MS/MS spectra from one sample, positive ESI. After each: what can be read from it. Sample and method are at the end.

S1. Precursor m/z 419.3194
- HIGH (over 33%): 149.0235 [C8H5O3+] 151.0967 [C6H15O4+] 133.0860 89.0596 145.1226 [C8H17O2+]
- MID (8 to 33%): 207.1595 [C10H23O4+] 101.0958 [C6H13O+] 127.1480 [C9H19+]
- LOW (up to 8%): 113.1324 [C8H17+] 150.0268 141.1638 [C10H21+] 107.0704 [C4H11O3+] 97.1012 [C7H13+] 111.1169 [C8H15+]
ID: Ion C26H43O4+, likely [M+H]+ of C26H42O4; structure open. Class: Benzene and substituted derivatives. It comes off at 1633 s.

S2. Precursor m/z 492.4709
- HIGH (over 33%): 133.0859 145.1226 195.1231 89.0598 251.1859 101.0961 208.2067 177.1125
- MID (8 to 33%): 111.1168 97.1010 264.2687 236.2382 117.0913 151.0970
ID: Small ions: 145.1226 C8H17O2+, 133.0859 C6H13O3+, 117.0913 C6H13O2+, 111.1168 C8H15+, 101.0961 C6H13O+, 97.1010 C7H13+, 89.0598 C4H9O2+. No formula scored well. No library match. It comes off at 1668 s.

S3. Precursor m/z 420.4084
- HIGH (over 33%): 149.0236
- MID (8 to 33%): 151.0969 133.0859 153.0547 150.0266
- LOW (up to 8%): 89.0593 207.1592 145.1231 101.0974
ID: The ion is C24H54NO4+. It comes off at 1639 s.

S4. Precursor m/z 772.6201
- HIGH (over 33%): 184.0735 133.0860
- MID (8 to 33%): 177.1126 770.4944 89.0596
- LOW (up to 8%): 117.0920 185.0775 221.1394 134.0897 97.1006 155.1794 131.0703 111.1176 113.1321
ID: Small ions: 133.0860 C6H13O3+, 89.0596 C4H9O2+. No formula scored well. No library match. It comes off at 1622 s.

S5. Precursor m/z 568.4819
- HIGH (over 33%): 145.1225 [C8H17O2+] 133.0861 177.1124 89.0595 101.0954 [C6H13O+]
- MID (8 to 33%): 169.1952 [C12H25+] 117.0911 [C6H13O2+] 189.1489 [C10H21O3+] 257.2480 [C16H33O2+] 213.2224 568.4796 [C30H66NO8+ (precursor)] 113.1329 [C8H17+] 237.0791 383.2655 [C18H39O8+]
ID: [M+NH4]+ of C30H62O8; a weak lead is CCCCCCCCCCCCOCCOCCOCCOCCOCCOCCOCCOCCCC or something close to it. Class: Organooxygen compounds. It comes off at 1573 s.
Ranked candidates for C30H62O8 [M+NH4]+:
  0.56 CCCCCCCCCCCCOCCOCCOCCOCCOCCOCCOCCOCCCC
  0.03 CCCCCCCCCCCCOCCOCCOCCOCCOCCOCCOCCCCCCO
  0.41 not listed

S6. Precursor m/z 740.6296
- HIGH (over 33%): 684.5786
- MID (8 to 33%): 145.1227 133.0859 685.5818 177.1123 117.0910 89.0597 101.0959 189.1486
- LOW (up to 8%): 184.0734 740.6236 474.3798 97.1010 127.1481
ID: Small ions: 145.1227 C8H17O2+, 133.0859 C6H13O3+, 117.0910 C6H13O2+, 89.0597 C4H9O2+. No formula scored well. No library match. It comes off at 1684 s.

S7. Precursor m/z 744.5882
- HIGH (over 33%): 145.1226 [C8H17O2+] 133.0860 [C6H13O3+] 177.1126 [C8H17O4+] 89.0596 [C4H9O2+] 117.0910 [C6H13O2+] 101.0960 [C6H13O+] 189.1485 [C10H21O3+]
- MID (8 to 33%): 169.1953 [C12H25+] 744.5849 [C38H82NO12+ (precursor)] 213.2219 [C14H29O+] 257.2477 [C16H33O2+] 113.1328 [C8H17+] 161.1176 [C8H17O3+] 221.1382 [C10H21O5+]
ID: [M+NH4]+ of C38H78O12; a weak lead is CCCCCCCCCCCCOCCOCCOCCOCCOCCOCCOCCOCCOCCOCCOCCOCCCC or something close to it. Class: Organooxygen compounds. It comes off at 1558 s.
Ranked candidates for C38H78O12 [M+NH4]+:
  0.51 CCCCCCCCCCCCOCCOCCOCCOCCOCCOCCOCCOCCOCCOCCOCCOCCCC
  0.04 CCCCCCCCCCCCCCCCOCCOCCOCCOCCOCCOCCOCCOCCOCCOCCOCCO
  0.45 not listed

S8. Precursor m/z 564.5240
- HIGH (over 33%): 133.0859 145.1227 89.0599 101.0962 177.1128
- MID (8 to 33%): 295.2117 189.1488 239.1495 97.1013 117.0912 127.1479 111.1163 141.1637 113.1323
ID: Small ions: 145.1227 C8H17O2+, 141.1637 C10H21+, 133.0859 C6H13O3+, 127.1479 C9H19+, 117.0912 C6H13O2+, 113.1323 C8H17+, 111.1163 C8H15+, 101.0962 C6H13O+, 97.1013 C7H13+, 89.0599 C4H9O2+. No formula scored well. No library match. It comes off at 1706 s.

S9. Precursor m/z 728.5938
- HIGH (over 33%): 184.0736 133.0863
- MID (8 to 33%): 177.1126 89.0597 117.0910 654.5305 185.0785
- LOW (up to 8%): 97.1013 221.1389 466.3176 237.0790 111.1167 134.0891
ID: Small ions: 133.0863 C6H13O3+, 117.0910 C6H13O2+, 111.1167 C8H15+, 97.1013 C7H13+, 89.0597 C4H9O2+. No formula scored well. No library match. It comes off at 1625 s.

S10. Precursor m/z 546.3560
- HIGH (over 33%): 487.2794 [C23H45NaO7P+ (C3H9N lost)] 146.9815 [C2H5NaO4P+] 104.1068 [C5H14NO+] 269.0367 341.3048 [C21H41O3+]
- MID (8 to 33%): 546.3538 [C26H54NNaO7P+ (precursor)] 488.2839 184.0737 460.4019 111.0432 [C6H7O2+] 251.0266
- LOW (up to 8%): 342.3089 308.2946 [C20H38NO+] 544.4262
ID: Tentatively the lipid LPC 18:0 (C26H54NO7P, [M+Na]+). It comes off at 1526 s.

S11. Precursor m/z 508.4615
- HIGH (over 33%): 133.0861 145.1225 [C8H17O2+] 89.0596 101.0960 [C6H13O+] 177.1124
- MID (8 to 33%): 239.1494 [C10H23O6+] 295.2115 [C14H31O6+] 189.1489 [C10H21O3+] 117.0911 [C6H13O2+] 127.1484 [C9H19+] 197.2268 [C14H29+] 113.1324 [C8H17+] 141.1637 [C10H21+] 97.1014 [C7H13+]
ID: Ion C28H62NO6+, likely [M+NH4]+ of C28H58O6; structure open. It comes off at 1621 s.
Ranked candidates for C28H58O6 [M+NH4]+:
  0.20 CCCCCCCCCCCCCCOCCOCCOCCOCCOCCOCCCC (in silico)
  0.80 not listed

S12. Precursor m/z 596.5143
- HIGH (over 33%): 145.1227 [C8H17O2+] 133.0862 89.0597 177.1126 101.0961 [C6H13O+] 189.1489 [C10H21O3+]
- MID (8 to 33%): 117.0911 [C6H13O2+] 197.2265 [C14H29+] 127.1484 [C9H19+] 285.2794 [C18H37O2+] 596.5109 [C32H70NO8+ (precursor)] 113.1323 [C8H17+] 141.1641 [C10H21+] 97.1011 [C7H13+]
ID: Ion C32H70NO8+, likely [M+NH4]+ of C32H66O8; structure open. Class: Organooxygen compounds. It comes off at 1611 s.
Ranked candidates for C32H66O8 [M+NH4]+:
  0.44 CCCCCCCCCCCCCCCCCCOCCOCCOCCOCCOCCOCCOCCO
  0.07 CCCCCCCCCCOCCOCCOCCOCCOCCOCCOCCOCCCCCCCC
  0.49 not listed

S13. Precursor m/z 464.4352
- HIGH (over 33%): 149.0234 133.0860 195.1228 [C8H19O5+]
- MID (8 to 33%): 89.0596 145.1224 [C8H17O2+] 127.1480 [C9H19+] 177.1129 251.1862 [C12H27O5+] 101.0961 [C6H13O+] 151.0968 [C6H15O4+] 360.0300
- LOW (up to 8%): 107.0702 [C4H11O3+] 342.0180 150.0267
ID: Ion C26H58NO5+, likely [M+NH4]+ of C26H54O5; structure open. Class: Organooxygen compounds. It comes off at 1629 s.
Ranked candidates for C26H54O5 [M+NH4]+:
  0.13 CCCCCCCCCCCCCCOCCOCCOCCOCCOCCCC (in silico)
  0.87 not listed

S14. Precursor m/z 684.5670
- HIGH (over 33%): 145.1227 [C8H17O2+] 133.0862 177.1127 89.0596 101.0962 [C6H13O+] 117.0911 [C6H13O2+] 189.1491 [C10H21O3+]
- MID (8 to 33%): 684.5640 [C36H78NO10+ (precursor)] 197.2270 [C14H29+] 127.1487 [C9H19+] 285.2789 [C18H37O2+] 141.1641 [C10H21+] 113.1323 [C8H17+] 97.1011 [C7H13+]
ID: Tentative composition C36H78NO10+. The call may need more than this one scan. It comes off at 1605 s.
Ranked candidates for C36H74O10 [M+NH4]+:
  0.22 CCCCCCCCCCCCCCCCCCOCCOCCOCCOCCOCCOCCOCCOCCOCCO
  0.78 not listed

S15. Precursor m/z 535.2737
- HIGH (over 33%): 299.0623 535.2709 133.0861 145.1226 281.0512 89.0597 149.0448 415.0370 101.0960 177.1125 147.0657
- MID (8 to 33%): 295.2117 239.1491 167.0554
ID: Small ions: 145.1226 C8H17O2+, 133.0861 C6H13O3+, 101.0960 C6H13O+, 89.0597 C4H9O2+. No formula scored well. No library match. It comes off at 1660 s.

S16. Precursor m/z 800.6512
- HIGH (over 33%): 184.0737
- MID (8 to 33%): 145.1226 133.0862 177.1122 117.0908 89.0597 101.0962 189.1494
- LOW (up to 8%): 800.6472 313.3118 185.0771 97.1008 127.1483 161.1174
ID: Small ions: 145.1226 C8H17O2+, 133.0862 C6H13O3+, 101.0962 C6H13O+, 89.0597 C4H9O2+. No formula scored well. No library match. It comes off at 1636 s.

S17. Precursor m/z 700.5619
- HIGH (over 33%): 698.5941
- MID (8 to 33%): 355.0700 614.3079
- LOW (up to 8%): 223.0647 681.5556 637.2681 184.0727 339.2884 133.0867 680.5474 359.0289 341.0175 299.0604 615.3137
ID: Tentative composition C36H78NO11+. It comes off at 1568 s.

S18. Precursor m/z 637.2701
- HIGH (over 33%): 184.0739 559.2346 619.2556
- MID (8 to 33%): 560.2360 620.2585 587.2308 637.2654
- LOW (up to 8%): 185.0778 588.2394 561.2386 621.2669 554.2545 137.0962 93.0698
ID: Mass differences fit H2O to 619.2556. Tentative formulas, best first: C33H41ClF3N2O5+, score 0.80; C33H43ClN2NaO7+, score 0.20. If right, neutral C33H40ClF3N2O5, [M+H]+. If C33H41ClF3N2O5+: assigned ions: 619.2556 C33H39ClF3N2O4+, 587.2308 C32H35ClF3N2O3+, 184.0739 C6H15ClNO3+. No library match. It comes off at 1545 s.

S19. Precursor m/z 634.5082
- HIGH (over 33%): 319.1540 [C18H23O5+]
- MID (8 to 33%): 320.1572 352.2538 250.2536 [C17H32N+] 337.1647 [C18H25O6+] 572.4379
- LOW (up to 8%): 334.2428 354.3393 193.0137 [C9H5O5+] 251.2567 283.2646 573.4371
ID: Ion C38H68NO6+, likely [M+NH4]+ of C38H64O6; structure open. Class: Benzene and substituted derivatives. It comes off at 1854 s.
Ranked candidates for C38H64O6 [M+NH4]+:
  0.06 CCCCCCCCCCOC(=O)c1ccc(C(=O)OCCCCCCCCC)cc1C(=O)OCCCCCCCCCC (in silico)
  0.04 CC(C)CCCCCCCOC(=O)c1ccc(C(=O)OCCCCCCCC(C)C)c(C(=O)OCCCCCCC(C)C)c1 (in silico)
  0.90 not listed

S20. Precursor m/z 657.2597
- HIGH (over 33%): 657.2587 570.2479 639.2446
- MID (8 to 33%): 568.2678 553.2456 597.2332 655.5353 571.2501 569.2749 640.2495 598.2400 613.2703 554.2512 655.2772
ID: Mass differences fit H2O to 639.2446, C2H4O2 to 597.2332. Tentative formulas, best first: C35H37N4O9+, score 0.22. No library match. It comes off at 1528 s.

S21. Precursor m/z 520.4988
- HIGH (over 33%): 133.0860 145.1227 [C8H17O2+] 195.1230 [C8H19O5+] 89.0596 251.1851 [C12H27O5+] 101.0961 [C6H13O+] 177.1125
- MID (8 to 33%): 97.1014 [C7H13+] 117.0909 [C6H13O2+] 111.1172 [C8H15+] 151.0966 [C6H15O4+] 127.1486 [C9H19+] 189.1499 141.1641 [C10H21+]
ID: [M+NH4]+ of C30H62O5; a weak lead is 1-[2-[2-[2-(2-butoxyethoxy)ethoxy]ethoxy]ethoxy]octadecane, CCCCCCCCCCCCCCCCCCOCCOCCOCCOCCOCCCC or something close to it. It comes off at 1714 s.
Ranked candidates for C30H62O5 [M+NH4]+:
  0.51 1-[2-[2-[2-(2-butoxyethoxy)ethoxy]ethoxy]ethoxy]octadecane, CCCCCCCCCCCCCCCCCCOCCOCCOCCOCCOCCCC
  0.49 not listed

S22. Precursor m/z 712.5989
- HIGH (over 33%): 145.1225 [C8H17O2+] 133.0860 177.1126 101.0961 [C6H13O+] 89.0596 117.0909 [C6H13O2+] 189.1491 [C10H21O3+]
- MID (8 to 33%): 712.5945 [C38H82NO10+ (precursor)] 97.1012 [C7H13+] 656.5502 313.3103 [C20H41O2+] 127.1480 [C9H19+] 111.1166 [C8H15+] 141.1636 [C10H21+]
ID: [M+NH4]+ of C38H78O10; a weak lead is CCCCCCCCCCCCCCCCOCCOCCOCCOCCOCCOCCOCCOCCOCCOCCCC or something close to it. Class: Organooxygen compounds. It comes off at 1643 s.
Ranked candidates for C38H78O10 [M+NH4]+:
  0.20 CCCCCCCCCCCCCCCCOCCOCCOCCOCCOCCOCCOCCOCCOCCOCCCC
  0.07 CCCCCCCCCCOCCOCCOCCOCCOCCOCCOCCOCCOCCOCCCCCCCCCC
  0.06 CCCCCCCCCCCCOCCOCCOCCOCCOCCOCCOCCOCCOCCOCCCCCCCC
  0.04 CCCCCCCCCCCCCOCCOCCOCCOCCOCCOCCOCCOCCOCCOCCCCCCC
  0.63 not listed

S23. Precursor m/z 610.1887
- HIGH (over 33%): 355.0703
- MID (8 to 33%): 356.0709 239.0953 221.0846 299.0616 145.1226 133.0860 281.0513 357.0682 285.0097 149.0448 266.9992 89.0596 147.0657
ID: Small ions: 145.1226 C8H17O2+, 133.0860 C6H13O3+, 89.0596 C4H9O2+. No formula scored well. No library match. It comes off at 1699 s.

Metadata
Source given for the study: freshwater phytoplankton environmental sample
MS platform: impact
Preparation in this study: Freeze-dried plankton biomass (~20 mg) ground and extracted 3x with 75% MeOH, evaporated, dissolved in DMSO (4 mg/mL). UHPLC C18 Kinetex column, water/acetonitrile with 0.1% formic acid, Bruker Impact HD ESI-QTOF MS/MS.
Material: plankton net biomass from pond surface water
Method: C18 reversed-phase, ESI positive, Bruker Impact HD QTOF
Setting: eutrophic fishpond
Extract: 75% methanol in water
Data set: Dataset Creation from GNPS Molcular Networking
Keywords: cyanobacteria, cyanopeptides, eutrophication, harmful bloom
Repository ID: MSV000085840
